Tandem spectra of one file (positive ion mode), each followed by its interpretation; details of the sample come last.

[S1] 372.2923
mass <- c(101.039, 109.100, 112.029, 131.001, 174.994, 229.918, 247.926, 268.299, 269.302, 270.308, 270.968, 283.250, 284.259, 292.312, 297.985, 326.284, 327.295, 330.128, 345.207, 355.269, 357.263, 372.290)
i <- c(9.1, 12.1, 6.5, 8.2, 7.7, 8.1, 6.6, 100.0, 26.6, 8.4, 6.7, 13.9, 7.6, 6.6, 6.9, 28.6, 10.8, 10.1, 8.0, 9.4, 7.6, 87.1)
Best ion formula, uncertain: C21H42NO2S+. RT 10.6 min.
Peaks:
101.039 C8H5+
109.100 C8H13+
268.299 C18H38N+
284.259 C17H34NO2+ (loss of C4H8S)
372.290 C21H42NO2S+ precursor

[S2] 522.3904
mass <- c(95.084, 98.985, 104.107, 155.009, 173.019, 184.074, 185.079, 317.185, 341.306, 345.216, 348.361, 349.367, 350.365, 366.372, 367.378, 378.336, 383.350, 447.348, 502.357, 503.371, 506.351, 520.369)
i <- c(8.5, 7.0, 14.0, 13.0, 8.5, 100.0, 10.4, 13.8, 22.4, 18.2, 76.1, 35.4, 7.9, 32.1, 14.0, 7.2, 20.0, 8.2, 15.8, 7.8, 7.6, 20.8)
Best ion formula, uncertain: C27H57NO6P+. RT 10.6 min.
Peaks:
95.084 C7H11+
98.985 H4O4P+
104.107 C5H14NO+
155.009 C3H8O5P+
184.074 C5H15NO4P+
341.306 C21H41O3+
348.361 C24H46N+
366.372 C24H48NO+
378.336 C24H44NO2+
383.350 C24H47O3+

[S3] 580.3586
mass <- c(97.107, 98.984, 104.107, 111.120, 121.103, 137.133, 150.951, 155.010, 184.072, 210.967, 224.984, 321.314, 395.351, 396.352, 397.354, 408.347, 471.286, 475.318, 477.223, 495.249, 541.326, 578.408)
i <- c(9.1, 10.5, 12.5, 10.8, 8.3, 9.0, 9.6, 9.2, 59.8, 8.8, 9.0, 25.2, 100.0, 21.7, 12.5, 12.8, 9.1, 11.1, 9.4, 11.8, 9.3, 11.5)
Tentatively the lipid LPS 22:1 (C28H54NO9P, [M+H]+). RT 10.6 min.
Peaks:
98.984 H4O4P+
104.107 C5H14NO+
137.133 C10H17+
155.010 C3H8O5P+
184.072 C5H15NO4P+
321.314 C22H41O+
395.351 C25H47O3+
408.347 C25H46NO3+
471.286 C25H44O6P+
475.318 C25H48O6P+

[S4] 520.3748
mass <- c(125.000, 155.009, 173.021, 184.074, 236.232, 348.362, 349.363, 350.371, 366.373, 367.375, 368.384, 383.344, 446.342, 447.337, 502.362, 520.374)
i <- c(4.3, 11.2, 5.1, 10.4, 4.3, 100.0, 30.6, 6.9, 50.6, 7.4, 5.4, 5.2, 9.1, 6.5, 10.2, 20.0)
Likely the lipid LPE O-22:2 (C27H54NO6P, [M+H]+). RT 10.6 min.
Peaks:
125.000 C2H6O4P+
173.021 C3H10O6P+
348.362 C24H46N+
366.373 C24H48NO+
502.362 C27H53NO5P+ (loss of H2O)
520.374 C27H55NO6P+ precursor

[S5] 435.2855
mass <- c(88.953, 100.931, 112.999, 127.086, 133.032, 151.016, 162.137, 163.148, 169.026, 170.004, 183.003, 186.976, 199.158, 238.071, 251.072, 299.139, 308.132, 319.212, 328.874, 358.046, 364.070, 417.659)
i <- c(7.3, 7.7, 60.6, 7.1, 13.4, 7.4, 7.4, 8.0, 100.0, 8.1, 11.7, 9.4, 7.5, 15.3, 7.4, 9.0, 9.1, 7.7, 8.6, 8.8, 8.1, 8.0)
Best ion formula, uncertain: C22H44O6P+. RT 10.6 min.
Peaks:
112.999 CH6O4P+
151.016 C4H8O4P+
163.148 C12H19+
169.026 C4H10O5P+
Candidates, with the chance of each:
(4-octadecanoyloxy-3-oxobutyl)phosphonic acid, CCCCCCCCCCCCCCCCCC(=O)OCC(=O)CCP(=O)(O)O as [M+H]+, p=0.10
CCC(=O)CCCCCCCCCCCCCCCOC1COP(=O)(O)CC1O as [M+H]+, p=0.06
CCC(=O)CCCCCCCCCCCCCCCOC1CP(=O)(O)OCC1O as [M+H]+, p=0.04
CCCCCCCCCCCCCCCCCC(=O)OCC(O)COP(=O)(O)OC as [M+H-H2O]+, p=0.03
not listed, p=0.77

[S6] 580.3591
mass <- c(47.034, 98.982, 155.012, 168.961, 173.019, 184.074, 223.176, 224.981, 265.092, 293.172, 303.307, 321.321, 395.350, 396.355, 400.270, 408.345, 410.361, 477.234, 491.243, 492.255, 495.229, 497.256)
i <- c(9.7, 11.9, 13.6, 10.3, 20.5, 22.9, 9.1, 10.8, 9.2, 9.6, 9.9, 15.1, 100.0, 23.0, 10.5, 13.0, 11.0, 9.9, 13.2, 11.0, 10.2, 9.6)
Tentatively the lipid LPS 22:1 (C28H54NO9P, [M+H]+). RT 10.7 min.
Peaks:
184.074 C12H10NO+
395.350 C25H47O3+
400.270 C21H38NO6+
408.345 C25H46NO3+
410.361 C25H48NO3+

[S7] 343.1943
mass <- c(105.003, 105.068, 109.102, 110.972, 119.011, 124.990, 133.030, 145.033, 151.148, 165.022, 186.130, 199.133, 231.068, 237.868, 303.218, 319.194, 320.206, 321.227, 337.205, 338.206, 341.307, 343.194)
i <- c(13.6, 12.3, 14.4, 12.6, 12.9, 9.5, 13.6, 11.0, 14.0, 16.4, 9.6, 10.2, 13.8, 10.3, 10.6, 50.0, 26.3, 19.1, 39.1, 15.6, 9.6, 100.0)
Low-mass fragments fit 151.148 C11H19+. RT 11.1 min.

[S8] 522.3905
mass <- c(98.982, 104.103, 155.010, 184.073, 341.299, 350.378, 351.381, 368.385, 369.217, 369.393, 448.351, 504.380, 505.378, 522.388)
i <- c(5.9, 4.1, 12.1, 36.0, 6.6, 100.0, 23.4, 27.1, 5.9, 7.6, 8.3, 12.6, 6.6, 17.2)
Tentatively the lipid LPE O-22:1 (C27H56NO6P, [M+H]+). This scan alone may not settle the call. RT 11.2 min.
Peaks:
155.010 C3H8O5P+
184.073 C5H15NO4P+
350.378 C24H48N+
504.380 C27H55NO5P+ (loss of H2O)
522.388 C27H57NO6P+ precursor

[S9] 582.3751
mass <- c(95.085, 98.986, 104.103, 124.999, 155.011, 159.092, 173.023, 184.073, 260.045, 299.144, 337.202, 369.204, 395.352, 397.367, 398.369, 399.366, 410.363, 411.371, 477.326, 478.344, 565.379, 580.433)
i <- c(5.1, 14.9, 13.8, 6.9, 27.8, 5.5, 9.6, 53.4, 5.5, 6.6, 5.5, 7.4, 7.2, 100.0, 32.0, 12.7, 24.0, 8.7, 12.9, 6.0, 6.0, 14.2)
Tentatively the lipid LPS 22:0 (C28H56NO9P, [M+H]+). RT 11.2 min.
Peaks:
95.085 C7H11+
124.999 C2H6O4P+
155.011 C3H8O5P+
184.073 C5H15NO4P+
369.204 C16H34O7P+
395.352 C25H47O3+
397.367 C25H49O3+
410.363 C25H48NO3+

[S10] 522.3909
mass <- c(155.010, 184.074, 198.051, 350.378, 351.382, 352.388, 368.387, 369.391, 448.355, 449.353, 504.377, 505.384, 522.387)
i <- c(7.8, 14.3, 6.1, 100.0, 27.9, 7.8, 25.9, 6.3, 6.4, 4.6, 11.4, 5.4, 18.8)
Tentatively the lipid LPE O-22:1 (C27H56NO6P, [M+H]+). RT 11.2 min.
Peaks:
155.010 C3H8O5P+
184.074 C5H15NO4P+
198.051 C5H13NO5P+
350.378 C24H48N+
368.387 C24H50NO+
448.355 C24H51NO4P+ (loss of C3H6O2)
522.387 C27H57NO6P+ precursor

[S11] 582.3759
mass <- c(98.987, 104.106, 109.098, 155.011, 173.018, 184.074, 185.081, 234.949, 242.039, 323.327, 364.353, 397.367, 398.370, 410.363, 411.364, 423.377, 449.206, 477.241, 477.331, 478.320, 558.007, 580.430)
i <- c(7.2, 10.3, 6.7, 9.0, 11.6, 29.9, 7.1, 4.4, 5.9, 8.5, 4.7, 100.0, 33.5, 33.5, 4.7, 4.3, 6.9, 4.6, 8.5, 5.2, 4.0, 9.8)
Likely the lipid LPS 22:0 (C28H56NO9P, [M+H]+). RT 11.3 min.
Peaks:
104.106 C5H14NO+
155.011 C3H8O5P+
184.074 C5H15NO4P+
185.081 C9H13O4+
397.367 C25H49O3+
410.363 C25H48NO3+
477.331 C25H50O6P+

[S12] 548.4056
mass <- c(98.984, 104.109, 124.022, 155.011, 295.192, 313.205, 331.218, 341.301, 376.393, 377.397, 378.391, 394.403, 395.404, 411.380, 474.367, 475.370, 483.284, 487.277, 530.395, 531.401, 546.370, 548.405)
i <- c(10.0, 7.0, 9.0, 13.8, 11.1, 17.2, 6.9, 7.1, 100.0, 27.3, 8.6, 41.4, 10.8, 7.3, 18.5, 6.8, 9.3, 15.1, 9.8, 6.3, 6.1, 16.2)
Likely the lipid LPE O-24:2 (C29H58NO6P, [M+H]+). This scan alone may not settle the call. RT 11.3 min.
Peaks:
98.984 H4O4P+
155.011 C3H8O5P+
376.393 C26H50N+
394.403 C26H52NO+
411.380 C26H51O3+
474.367 C26H53NO4P+ (loss of C3H6O2)
530.395 C29H57NO5P+ (loss of H2O)
548.405 C29H59NO6P+ precursor

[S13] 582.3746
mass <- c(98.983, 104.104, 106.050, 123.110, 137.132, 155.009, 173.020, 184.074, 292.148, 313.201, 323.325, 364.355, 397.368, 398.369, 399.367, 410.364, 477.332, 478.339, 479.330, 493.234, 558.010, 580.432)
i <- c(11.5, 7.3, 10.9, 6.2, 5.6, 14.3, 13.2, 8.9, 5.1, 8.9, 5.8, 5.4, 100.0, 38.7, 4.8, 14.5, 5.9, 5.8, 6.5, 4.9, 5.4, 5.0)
Likely the lipid LPS 22:0 (C28H56NO9P, [M+H]+). RT 11.4 min.
Peaks:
98.983 H4O4P+
106.050 C3H8NO3+
137.132 C10H17+
173.020 C3H10O6P+
184.074 C5H15NO4P+
313.201 C17H29O5+
364.355 C24H46NO+
397.368 C25H49O3+
410.364 C25H48NO3+
477.332 C25H50O6P+

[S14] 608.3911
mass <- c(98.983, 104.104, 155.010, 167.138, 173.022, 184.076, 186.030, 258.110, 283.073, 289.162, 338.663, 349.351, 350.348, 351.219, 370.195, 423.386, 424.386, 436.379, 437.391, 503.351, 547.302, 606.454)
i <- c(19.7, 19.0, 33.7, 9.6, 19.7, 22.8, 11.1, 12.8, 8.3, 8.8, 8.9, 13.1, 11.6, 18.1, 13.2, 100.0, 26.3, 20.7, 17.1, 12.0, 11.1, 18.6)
The ion is C30H59NO9P+. RT 11.4 min.

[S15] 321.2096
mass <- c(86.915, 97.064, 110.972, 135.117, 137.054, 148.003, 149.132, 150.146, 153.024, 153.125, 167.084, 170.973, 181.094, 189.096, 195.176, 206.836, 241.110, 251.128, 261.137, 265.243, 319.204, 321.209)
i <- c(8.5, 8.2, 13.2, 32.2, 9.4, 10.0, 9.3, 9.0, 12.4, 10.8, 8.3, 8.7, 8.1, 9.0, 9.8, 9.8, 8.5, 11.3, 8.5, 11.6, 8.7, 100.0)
Low-mass fragments fit 149.132 C11H17+, 135.117 C10H15+. RT 11.6 min.

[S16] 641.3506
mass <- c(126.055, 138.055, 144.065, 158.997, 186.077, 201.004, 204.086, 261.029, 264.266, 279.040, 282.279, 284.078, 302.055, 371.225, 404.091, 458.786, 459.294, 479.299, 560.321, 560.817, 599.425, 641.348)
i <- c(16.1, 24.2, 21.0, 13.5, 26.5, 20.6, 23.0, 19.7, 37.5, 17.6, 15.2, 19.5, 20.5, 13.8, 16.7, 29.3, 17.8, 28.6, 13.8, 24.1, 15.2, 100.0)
Neutral losses: C6H10O5 to 479.299. Low-mass fragments fit 144.065 C6H10NO3+. RT 11.7 min.

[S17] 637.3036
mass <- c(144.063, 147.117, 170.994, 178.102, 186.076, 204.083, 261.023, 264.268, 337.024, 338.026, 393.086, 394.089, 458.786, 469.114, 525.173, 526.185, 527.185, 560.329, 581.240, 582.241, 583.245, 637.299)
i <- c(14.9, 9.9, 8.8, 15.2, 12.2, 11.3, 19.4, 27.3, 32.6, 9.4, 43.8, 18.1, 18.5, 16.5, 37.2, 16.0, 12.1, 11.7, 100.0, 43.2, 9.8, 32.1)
Best ion formula, uncertain: C23H46N6NaO13+. This scan alone may not settle the call. RT 11.8 min.
Peaks:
144.063 C4H11NNaO3+
147.117 C11H15+
204.083 C6H15NNaO5+
264.268 C18H34N+
469.114 C11H22N6NaO13+
525.173 C15H30N6NaO13+
581.240 C19H38N6NaO13+ (loss of C4H8)
637.299 C23H46N6NaO13+ precursor
Candidates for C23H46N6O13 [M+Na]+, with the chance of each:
Neomycin, NCC1OC(OC2C(CO)OC(OC3C(O)C(N)CC(N)C3OC3OC(CN)C(O)C(O)C3N)C2O)C(N)C(O)C1O, p=0.14
not listed, p=0.86

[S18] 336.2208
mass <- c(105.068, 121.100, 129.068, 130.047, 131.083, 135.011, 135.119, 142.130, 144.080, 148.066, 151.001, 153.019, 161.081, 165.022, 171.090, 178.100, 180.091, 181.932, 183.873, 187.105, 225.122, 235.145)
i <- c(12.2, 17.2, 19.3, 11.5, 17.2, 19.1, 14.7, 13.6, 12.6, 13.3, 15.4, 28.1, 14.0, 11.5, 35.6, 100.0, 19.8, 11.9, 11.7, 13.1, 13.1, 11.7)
Low-mass fragments fit 144.080 C10H10N+, 121.100 C9H13+. RT 11.8 min.

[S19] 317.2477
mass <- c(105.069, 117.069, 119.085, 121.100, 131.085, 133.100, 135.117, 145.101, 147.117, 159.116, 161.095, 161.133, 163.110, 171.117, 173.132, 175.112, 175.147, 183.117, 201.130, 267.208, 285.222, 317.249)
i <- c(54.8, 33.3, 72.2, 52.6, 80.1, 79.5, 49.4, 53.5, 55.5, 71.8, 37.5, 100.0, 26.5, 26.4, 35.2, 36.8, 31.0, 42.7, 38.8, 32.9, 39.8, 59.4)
The ion is C21H33O2+. RT 11.9 min.
Peaks:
105.069 C8H9+
117.069 C9H9+
119.085 C9H11+
121.100 C9H13+
131.085 C10H11+
133.100 C10H13+
135.117 C10H15+
145.101 C11H13+
147.117 C11H15+
159.116 C12H15+
171.117 C13H15+
173.132 C13H17+
175.112 C12H15O+
175.147 C13H19+
285.222 C20H29O+ (loss of CH4O)
317.249 C21H33O2+ precursor

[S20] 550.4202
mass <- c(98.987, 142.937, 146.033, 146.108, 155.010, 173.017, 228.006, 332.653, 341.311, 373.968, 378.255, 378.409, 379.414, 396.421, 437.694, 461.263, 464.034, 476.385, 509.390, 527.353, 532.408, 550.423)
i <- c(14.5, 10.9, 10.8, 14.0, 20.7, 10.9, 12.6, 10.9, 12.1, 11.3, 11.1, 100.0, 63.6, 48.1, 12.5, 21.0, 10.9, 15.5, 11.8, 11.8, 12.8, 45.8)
Best ion formula, uncertain: C29H61NO6P+. This scan alone may not settle the call. RT 12.0 min.

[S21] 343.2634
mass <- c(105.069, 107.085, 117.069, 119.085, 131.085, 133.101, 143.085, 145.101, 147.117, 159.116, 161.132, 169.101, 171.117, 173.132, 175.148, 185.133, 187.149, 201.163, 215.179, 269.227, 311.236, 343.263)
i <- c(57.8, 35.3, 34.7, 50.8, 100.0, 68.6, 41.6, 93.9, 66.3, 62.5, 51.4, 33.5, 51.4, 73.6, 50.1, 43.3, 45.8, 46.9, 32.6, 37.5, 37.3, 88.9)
Tentatively the lipid FA 22:6 methyl ester (C23H34O2, [M+H]+). RT 12.1 min.
Peaks:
105.069 C8H9+
107.085 C8H11+
117.069 C9H9+
119.085 C9H11+
131.085 C10H11+
133.101 C10H13+
143.085 C11H11+
145.101 C11H13+
147.117 C11H15+
159.116 C12H15+
161.132 C12H17+
169.101 C13H13+
171.117 C13H15+
173.132 C13H17+
175.148 C13H19+
185.133 C14H17+
187.149 C14H19+
201.163 C15H21+
215.179 C16H23+
269.227 C20H29+ (loss of C3H6O2)
311.236 C22H31O+ (loss of CH4O)
343.263 C23H35O2+ precursor

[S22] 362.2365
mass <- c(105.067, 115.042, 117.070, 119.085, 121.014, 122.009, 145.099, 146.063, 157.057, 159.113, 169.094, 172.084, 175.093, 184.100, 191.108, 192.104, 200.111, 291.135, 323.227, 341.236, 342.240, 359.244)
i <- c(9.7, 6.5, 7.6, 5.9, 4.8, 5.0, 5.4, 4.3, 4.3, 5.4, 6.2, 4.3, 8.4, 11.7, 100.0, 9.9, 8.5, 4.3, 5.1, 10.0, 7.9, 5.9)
Low-mass fragments fit 119.085 C9H11+, 117.070 C9H9+. RT 12.1 min.

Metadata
Source: Mus musculus
Acquired on: maXis
Preparation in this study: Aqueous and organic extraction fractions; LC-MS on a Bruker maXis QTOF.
Extract: aqueous
Project: Mouse dataset
